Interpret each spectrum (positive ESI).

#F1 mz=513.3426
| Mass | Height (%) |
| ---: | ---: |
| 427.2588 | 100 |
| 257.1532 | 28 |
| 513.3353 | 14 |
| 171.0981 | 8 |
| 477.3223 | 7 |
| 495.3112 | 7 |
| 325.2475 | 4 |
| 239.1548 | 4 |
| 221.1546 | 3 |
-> Best ion formula, uncertain: C28H49O8+. A better scan would help confirm this. Some main peaks are unassigned, so the spectrum may be mixed. Retention time: 3.8 min.

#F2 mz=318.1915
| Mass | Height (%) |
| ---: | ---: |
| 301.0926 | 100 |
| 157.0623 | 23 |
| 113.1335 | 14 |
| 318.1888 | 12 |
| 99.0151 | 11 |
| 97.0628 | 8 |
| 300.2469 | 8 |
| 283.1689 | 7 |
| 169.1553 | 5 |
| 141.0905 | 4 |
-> Composition C15H28NO6+; not identified further. A better scan would help confirm this. Some main peaks are unassigned, so the spectrum may be mixed. Retention time: 3.7 min.

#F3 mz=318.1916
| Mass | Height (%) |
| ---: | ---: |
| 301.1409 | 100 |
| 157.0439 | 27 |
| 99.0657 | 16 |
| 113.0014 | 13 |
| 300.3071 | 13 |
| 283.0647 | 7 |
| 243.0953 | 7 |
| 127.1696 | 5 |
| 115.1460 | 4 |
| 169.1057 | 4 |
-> Composition C15H28NO6+; not identified further. A better scan would help confirm this. Some main peaks are unassigned, so the spectrum may be mixed. Retention time: 3.9 min.

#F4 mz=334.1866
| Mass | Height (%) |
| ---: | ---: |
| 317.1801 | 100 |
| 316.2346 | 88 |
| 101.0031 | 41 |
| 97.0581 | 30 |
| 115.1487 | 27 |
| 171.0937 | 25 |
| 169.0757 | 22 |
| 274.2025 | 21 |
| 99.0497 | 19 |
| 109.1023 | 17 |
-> Composition C15H28NO7+; not identified further. A better scan would help confirm this. Retention time: 3.7 min.

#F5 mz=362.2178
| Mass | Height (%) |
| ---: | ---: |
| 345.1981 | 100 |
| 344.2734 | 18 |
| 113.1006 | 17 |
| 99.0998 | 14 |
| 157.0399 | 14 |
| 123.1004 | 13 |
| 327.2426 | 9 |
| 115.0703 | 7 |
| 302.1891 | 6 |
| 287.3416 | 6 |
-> Composition C17H32NO7+; not identified further. A better scan would help confirm this. Some main peaks are unassigned, so the spectrum may be mixed. Retention time: 3.9 min.

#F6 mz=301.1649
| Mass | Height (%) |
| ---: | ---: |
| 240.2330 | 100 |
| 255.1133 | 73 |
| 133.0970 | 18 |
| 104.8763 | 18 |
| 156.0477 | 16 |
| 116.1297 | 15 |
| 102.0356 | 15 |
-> Best ion formula, uncertain: C15H25O6+. Another ion of the same compound would help confirm this. Retention time: 3.8 min.

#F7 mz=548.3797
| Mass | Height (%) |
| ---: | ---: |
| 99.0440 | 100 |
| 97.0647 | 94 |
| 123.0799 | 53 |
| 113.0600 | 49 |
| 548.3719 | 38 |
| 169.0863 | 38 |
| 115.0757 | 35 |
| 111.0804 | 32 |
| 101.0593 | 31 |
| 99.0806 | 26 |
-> Ranked ion formulas (unconfirmed): C28H54NO9+, score 0.61. If C28H54NO9+: peaks explained: 169.0863 C9H13O3+, 123.0799 C8H11O+, 115.0757 C6H11O2+, 113.0600 C6H9O2+, 111.0804 C7H11O+, 101.0593 C5H9O2+, 99.0806 C6H11O+, 99.0440 C5H7O2+, 97.0647 C6H9O+. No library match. Retention time: 3.8 min.

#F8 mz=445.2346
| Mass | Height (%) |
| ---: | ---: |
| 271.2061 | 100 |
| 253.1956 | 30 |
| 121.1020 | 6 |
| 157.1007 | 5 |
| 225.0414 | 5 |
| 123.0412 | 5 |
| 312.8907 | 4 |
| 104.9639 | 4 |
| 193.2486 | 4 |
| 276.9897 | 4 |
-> Small ions: 121.1020 C9H13+. Ranked ion formulas (unconfirmed): C24H33N2O6+, score 0.12. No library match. Retention time: 3.8 min.

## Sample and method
Organism or sample type: Homo sapiens
Mass spectrometer: LTQ Velos ETD
Run details: material: blood plasma; method: LC-MS/MS lipidomics positive mode; clinical group: undiagnosed disease network participant (proband or relative)
Study: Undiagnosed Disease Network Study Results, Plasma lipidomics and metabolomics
